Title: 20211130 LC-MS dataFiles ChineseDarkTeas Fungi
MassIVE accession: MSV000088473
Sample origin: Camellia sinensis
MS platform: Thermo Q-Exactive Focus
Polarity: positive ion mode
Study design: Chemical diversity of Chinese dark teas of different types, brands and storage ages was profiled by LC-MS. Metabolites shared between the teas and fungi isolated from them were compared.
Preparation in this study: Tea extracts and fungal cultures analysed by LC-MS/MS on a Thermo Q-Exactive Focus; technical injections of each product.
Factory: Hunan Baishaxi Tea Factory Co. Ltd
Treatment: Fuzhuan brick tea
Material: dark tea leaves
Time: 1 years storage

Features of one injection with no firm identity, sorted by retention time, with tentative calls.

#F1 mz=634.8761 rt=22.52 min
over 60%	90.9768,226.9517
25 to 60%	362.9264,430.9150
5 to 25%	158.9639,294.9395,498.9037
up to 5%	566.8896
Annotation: Likely inorganic or metal-containing ion.

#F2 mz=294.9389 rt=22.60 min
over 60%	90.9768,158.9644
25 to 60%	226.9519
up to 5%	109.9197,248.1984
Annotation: Likely inorganic or metal-containing ion.

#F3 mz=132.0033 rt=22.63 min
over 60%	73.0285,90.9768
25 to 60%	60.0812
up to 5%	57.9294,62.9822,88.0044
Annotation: Probably not a sample metabolite as such: salt cluster ion, C3H4NO2Na2+.
